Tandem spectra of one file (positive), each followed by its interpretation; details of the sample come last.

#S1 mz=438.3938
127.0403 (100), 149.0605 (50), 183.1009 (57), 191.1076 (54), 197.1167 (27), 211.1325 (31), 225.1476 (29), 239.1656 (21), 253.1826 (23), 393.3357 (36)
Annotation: Precursor loses C2H7N to 393.3357. No formula scored well. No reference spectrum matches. RT = 8.8 min

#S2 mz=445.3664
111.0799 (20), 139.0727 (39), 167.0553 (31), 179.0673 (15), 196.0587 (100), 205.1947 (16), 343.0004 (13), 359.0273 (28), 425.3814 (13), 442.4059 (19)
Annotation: Ion formula C29H49O3+; adduct and structure open. This scan alone may not settle the call. Much of the strong signal is not assigned to this ion. RT = 8.8 min

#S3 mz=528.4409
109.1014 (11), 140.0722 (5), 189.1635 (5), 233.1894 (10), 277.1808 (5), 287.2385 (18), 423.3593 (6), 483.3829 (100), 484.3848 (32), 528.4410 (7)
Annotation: Best ion formula, uncertain: C34H58NO3+. RT = 8.8 min.
Peaks: 528.4410 C34H58NO3+ precursor | 483.3829 C32H51O3+ | 277.1808 C17H25O3+ | 233.1894 C16H25O+ | 189.1635 C14H21+ | 109.1014 C8H13+

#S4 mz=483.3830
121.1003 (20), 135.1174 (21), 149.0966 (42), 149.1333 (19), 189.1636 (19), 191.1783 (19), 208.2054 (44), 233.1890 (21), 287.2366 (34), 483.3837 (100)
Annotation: Likely formula C32H50O3 ([M+H]+, ion C32H51O3+). RT = 8.8 min.
Structure candidates for C32H50O3 [M+H]+, most likely first: CC(=O)OC1CCC2(C)C(CCC3(C)C2C(=O)C=C2C4C(C)C(C)CCC4(C)CCC23C)C1(C)C (16%) | CC(=O)OC1CCC2(C)C(CCC3(C)C2C(=O)C=C2C4CC(C)(C)CCC4(C)CCC23C)C1(C)C (9%) | CC(=O)OC1CCC2(C)C3=CC(=O)C4C5CC(C)(C)CCC5(C)CCC4(C)C3(C)CCC2C1(C)C (4%) | CC(=O)OC1CCC2(C)C(CCC3(C)C2C(=O)C=C2C4C(C(C)C)CCC4(C)CCC23C)C1(C)C (4%) | not listed (67%)
Peaks: 483.3837 C32H51O3+ precursor | 287.2366 C20H31O+ | 233.1890 C16H25O+ | 191.1783 C14H23+ | 189.1636 C14H21+ | 149.1333 C11H17+ | 149.0966 C10H13O+ | 135.1174 C10H15+ | 121.1003 C9H13+

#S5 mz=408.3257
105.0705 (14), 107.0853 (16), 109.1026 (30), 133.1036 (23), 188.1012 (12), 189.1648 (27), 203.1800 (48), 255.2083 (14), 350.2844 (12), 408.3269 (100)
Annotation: Best ion formula, uncertain: C28H42NO+. RT = 8.9 min

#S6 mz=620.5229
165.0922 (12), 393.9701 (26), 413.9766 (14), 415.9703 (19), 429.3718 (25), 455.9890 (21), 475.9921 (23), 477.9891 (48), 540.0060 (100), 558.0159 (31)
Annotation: Best ion formula, uncertain: C38H70NO5+. Much of the strong signal is not assigned to this ion. RT = 8.9 min

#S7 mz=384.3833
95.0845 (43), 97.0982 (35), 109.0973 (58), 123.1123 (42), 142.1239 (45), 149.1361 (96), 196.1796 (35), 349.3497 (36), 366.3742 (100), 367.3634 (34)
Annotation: Ion formula C24H50NO2+; adduct and structure open. RT = 9.0 min

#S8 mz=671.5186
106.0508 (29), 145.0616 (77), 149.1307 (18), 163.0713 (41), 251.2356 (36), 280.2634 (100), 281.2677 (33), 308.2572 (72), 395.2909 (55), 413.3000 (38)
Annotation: No formula scored well. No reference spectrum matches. RT = 9.0 min

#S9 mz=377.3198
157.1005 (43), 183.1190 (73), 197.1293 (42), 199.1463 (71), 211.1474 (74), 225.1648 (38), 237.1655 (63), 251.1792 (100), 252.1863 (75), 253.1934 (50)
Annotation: Best ion formula, uncertain: C28H41+. RT = 9.0 min

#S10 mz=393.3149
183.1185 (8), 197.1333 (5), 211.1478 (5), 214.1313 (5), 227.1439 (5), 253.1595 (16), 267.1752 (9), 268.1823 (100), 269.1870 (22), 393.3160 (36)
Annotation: Ranked ion formulas (unconfirmed): C28H41O+ (72% of fragment height). Assuming C28H41O+: peaks explained: 267.1752 C19H23O+, 253.1595 C18H21O+, 227.1439 C16H19O+, 211.1478 C16H19+, 197.1333 C15H17+. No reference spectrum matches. RT = 9.0 min

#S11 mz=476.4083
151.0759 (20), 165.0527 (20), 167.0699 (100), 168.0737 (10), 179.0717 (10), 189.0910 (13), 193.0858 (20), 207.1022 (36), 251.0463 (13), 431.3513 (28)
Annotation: Precursor loses C2H7N to 431.3513. Ranked ion formulas (unconfirmed): C30H54NO3+ (63% of fragment height). Top candidate: [M+H]+ of C30H53NO3. Assuming C30H54NO3+: peaks explained: 431.3513 C28H47O3+, 207.1022 C12H15O3+, 193.0858 C11H13O3+, 189.0910 C12H13O2+, 167.0699 C9H11O3+, 151.0759 C9H11O2+. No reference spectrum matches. RT = 9.0 min

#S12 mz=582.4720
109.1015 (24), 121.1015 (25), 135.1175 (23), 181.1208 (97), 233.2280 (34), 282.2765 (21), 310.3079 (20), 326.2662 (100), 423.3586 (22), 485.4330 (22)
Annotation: Best ion formula, uncertain: C34H64NO6+. RT = 9.0 min

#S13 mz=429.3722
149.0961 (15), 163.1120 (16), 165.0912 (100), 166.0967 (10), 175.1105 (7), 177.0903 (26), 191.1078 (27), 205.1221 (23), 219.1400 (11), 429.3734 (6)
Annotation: Likely formula C29H48O2 ([M+H]+, ion C29H49O2+). Likely class: Prenol lipids. RT = 9.1 min.
Structure candidates for C29H48O2 [M+H]+, most likely first: C=C(C)CCCC(C)CCCC(C)CCCC1(C)CCc2c(C)c(O)c(C)c(C)c2O1 (30%) | C=C(C)C(CCC(C)CCCC(C)C)CCC1(C)CCc2c(C)c(O)c(C)c(C)c2O1 (3%) | not listed (67%)
Peaks: 429.3734 C29H49O2+ precursor | 205.1221 C13H17O2+ | 177.0903 C11H13O2+ | 165.0912 C10H13O2+ | 163.1120 C11H15O+ | 149.0961 C10H13O+

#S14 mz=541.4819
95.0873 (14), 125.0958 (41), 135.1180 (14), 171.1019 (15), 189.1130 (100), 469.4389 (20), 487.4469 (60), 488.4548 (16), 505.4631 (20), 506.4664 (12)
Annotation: Best ion formula, uncertain: C33H65O5+. RT = 9.1 min

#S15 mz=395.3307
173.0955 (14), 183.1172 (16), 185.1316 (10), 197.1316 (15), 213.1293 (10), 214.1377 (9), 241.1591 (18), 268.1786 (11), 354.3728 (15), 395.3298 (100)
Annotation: Best ion formula, uncertain: C28H43O+. RT = 9.2 min

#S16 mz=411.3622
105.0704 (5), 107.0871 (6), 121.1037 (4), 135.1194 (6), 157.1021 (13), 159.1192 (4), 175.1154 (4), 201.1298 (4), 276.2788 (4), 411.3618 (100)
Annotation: Best ion formula, uncertain: C29H47O+. RT = 9.2 min

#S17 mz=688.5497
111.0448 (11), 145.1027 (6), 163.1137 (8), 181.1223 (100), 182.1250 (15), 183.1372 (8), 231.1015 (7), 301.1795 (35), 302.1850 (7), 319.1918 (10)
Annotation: Best ion formula, uncertain: C42H74NO6+. This scan alone may not settle the call. RT = 9.2 min.
Peaks: 301.1795 C19H25O3+ | 231.1015 C14H15O3+ | 183.1372 C11H19O2+ | 181.1223 C11H17O2+ | 111.0448 C6H7O2+

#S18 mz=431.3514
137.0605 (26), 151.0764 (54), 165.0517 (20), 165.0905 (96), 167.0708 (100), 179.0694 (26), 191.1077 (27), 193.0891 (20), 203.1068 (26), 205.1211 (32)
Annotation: Best ion formula, uncertain: C28H47O3+. RT = 9.2 min.
Structure candidates for C28H46O3 [M+H]+, most likely first: CC1=C(C)C2=C(CCC(C)(CCCC(C)CCCC(C)CCCC(C)C)O2)C(=O)C1=O (11%) | CC(=CCC1=C(O)C(C)=C(C)C(=O)C1=O)CCCC(C)CCCC(C)CCCC(C)C (6%) | Cc1c(O)cc2c(c1C)OC(C)(CCCC(C)CCCC(C)CCCC(C)C)CC2=O (5%) | Cc1c(O)cc2c(c1C=O)OC(C)(CCCC(C)CCCC(C)CCCC(C)C)CC2 (3%) | not listed (75%)
Peaks: 205.1211 C13H17O2+ | 203.1068 C13H15O2+ | 179.0694 C10H11O3+ | 167.0708 C9H11O3+ | 165.0905 C10H13O2+ | 137.0605 C8H9O2+

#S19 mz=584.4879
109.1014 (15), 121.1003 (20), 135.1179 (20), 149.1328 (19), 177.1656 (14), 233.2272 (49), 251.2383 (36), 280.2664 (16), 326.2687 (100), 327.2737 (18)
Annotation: By mass alone: 149.1328 C11H17+, 121.1003 C9H13+, 109.1014 C8H13+. No formula scored well. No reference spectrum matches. RT = 9.2 min

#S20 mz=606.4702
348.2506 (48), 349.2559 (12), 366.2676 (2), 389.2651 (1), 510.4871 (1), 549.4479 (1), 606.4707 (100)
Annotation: Best ion formula, uncertain: C34H65NNaO6+. RT = 9.2 min.
Peaks: 606.4707 C34H65NNaO6+ precursor | 348.2506 C19H35NNaO3+

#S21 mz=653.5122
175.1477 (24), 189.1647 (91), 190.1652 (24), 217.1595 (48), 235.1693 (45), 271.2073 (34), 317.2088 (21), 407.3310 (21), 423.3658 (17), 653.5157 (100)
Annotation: Ion formula C42H69O5+; adduct and structure open. This scan alone may not settle the call. RT = 9.3 min

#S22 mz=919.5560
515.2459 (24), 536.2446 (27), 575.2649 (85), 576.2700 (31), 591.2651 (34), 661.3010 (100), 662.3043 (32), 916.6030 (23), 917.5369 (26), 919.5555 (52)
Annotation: Likely formula C55H74N4O8 ([M+H]+, ion C55H75N4O8+). This scan alone may not settle the call. RT = 9.3 min.
Peaks: 919.5555 C55H75N4O8+ precursor | 661.3010 C39H41N4O6+ | 536.2446 C34H34NO5+ | 515.2459 C33H31N4O2+

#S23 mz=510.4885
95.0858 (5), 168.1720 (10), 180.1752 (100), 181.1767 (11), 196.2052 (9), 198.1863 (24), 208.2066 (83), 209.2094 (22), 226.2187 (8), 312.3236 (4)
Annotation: Ranked ion formulas (unconfirmed): C32H64NO3+ (41% of fragment height). Top candidate: [M+H]+ of C32H63NO3. Assuming C32H64NO3+: fragment formulas: 208.2066 C14H26N+, 196.2052 C13H26N+, 180.1752 C12H22N+, 95.0858 C7H11+. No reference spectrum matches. RT = 9.3 min

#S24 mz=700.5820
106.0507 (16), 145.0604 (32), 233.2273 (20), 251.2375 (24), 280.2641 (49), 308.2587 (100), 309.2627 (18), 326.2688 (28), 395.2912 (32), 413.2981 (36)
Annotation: Likely formula C39H74N2O7 ([M+NH4]+, ion C39H78N3O7+). RT = 9.4 min.
Structure candidates for C39H74N2O7 [M+NH4]+, most likely first: CC(C)CCCCCCCCCCCCCC(=O)OC(CCCCCCCCCCCC(C)C)CC(=O)NCC(=O)NC(CO)C(=O)O (28%) | CCCCCCCCCCCCCCCCC(=O)OC(CCCCCCCC)CCCCCCCC(=O)NCC(=O)NC(CO)C(=O)O (11%) | not listed (61%)
Peaks: 326.2688 C19H36NO3+ | 308.2587 C19H34NO2+ | 280.2641 C18H34NO+ | 251.2375 C17H31O+ | 233.2273 C17H29+ | 145.0604 C5H9N2O3+ | 106.0507 C3H8NO3+

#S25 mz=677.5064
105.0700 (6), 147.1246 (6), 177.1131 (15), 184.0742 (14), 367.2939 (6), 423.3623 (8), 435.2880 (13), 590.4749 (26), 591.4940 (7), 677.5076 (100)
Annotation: By mass alone: 147.1246 C5H15N4O+, 105.0700 C8H9+. No formula scored well. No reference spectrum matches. RT = 9.4 min

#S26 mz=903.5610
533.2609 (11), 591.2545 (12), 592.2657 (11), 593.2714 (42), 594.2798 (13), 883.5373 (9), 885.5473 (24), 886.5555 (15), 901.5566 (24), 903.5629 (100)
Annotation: Best ion formula, uncertain: C55H75N4O7+. RT = 9.5 min

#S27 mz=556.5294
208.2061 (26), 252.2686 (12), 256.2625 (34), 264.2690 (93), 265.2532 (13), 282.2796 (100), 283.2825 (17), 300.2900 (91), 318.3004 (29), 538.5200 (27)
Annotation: A weak lead: Cer 34:0;O3, C34H69NO4, [M+H]+. RT = 9.5 min.
Peaks: 538.5200 C34H68NO3+ | 318.3004 C18H40NO3+ | 300.2900 C18H38NO2+ | 282.2796 C18H36NO+ | 265.2532 C18H33O+ | 264.2690 C18H34N+ | 256.2625 C16H34NO+ | 252.2686 C17H34N+ | 208.2061 C14H26N+

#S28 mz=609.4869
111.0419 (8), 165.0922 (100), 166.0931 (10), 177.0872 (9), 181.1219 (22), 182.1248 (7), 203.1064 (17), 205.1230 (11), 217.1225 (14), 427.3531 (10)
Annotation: Best ion formula, uncertain: C40H65O4+. This scan alone may not settle the call. RT = 9.6 min

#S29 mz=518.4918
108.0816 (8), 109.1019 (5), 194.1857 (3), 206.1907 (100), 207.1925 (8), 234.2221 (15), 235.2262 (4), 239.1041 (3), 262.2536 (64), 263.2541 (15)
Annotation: Likely formula C34H65NO3 ([M+H-H2O]+, ion C34H64NO2+). RT = 9.6 min.
Peaks: 262.2536 C18H32N+ | 234.2221 C16H28N+ | 206.1907 C14H24N+ | 109.1019 C8H13+ | 108.0816 C7H10N+

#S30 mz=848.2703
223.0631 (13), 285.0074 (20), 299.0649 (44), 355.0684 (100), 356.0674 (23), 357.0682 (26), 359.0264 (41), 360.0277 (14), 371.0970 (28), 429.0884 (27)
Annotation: Likely siloxane background ion. RT = 9.7 min

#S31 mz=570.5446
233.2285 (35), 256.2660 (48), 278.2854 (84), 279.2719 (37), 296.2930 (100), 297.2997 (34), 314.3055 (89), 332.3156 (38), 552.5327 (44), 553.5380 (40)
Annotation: Ion formula C35H72NO4+; adduct and structure open. This scan alone may not settle the call. RT = 9.7 min

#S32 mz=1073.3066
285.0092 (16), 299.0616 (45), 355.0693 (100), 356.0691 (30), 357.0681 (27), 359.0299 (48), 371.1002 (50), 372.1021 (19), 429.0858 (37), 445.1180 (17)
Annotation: Likely siloxane background ion. RT = 9.8 min

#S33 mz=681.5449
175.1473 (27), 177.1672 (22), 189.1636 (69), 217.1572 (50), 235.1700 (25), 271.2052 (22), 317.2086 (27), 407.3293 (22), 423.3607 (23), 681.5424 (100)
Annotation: Ion formula C44H73O5+; adduct and structure open. This scan alone may not settle the call. RT = 9.8 min.
Structure candidates for C44H72O5 [M+H]+, most likely first: C=C(C)C12CC(OC(=O)CCCCCCCCCCCCC)C3(CCC4(C)C(CCC5C6(C)CCC(O)C(C)(C)C6CCC54C)C13)C(=O)O2 (12%) | not listed (88%)
Peaks: 681.5424 C44H73O5+ precursor | 423.3607 C30H47O+ | 407.3293 C29H43O+ | 271.2052 C19H27O+ | 235.1700 C15H23O2+ | 189.1636 C14H21+ | 175.1473 C13H19+

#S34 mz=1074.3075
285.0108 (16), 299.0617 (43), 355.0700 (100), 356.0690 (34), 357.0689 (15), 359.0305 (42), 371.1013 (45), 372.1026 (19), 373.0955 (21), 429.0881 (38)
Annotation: Likely siloxane background ion. RT = 9.8 min

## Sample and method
Organism or sample type: Atta texana
Instrument: maXis
Sample: method: C18 reversed phase LC, maXis Q-TOF, ESI positive; extract: dichloromethane-methanol (2:1); material: ant trash material; setting: trash location TT
Project: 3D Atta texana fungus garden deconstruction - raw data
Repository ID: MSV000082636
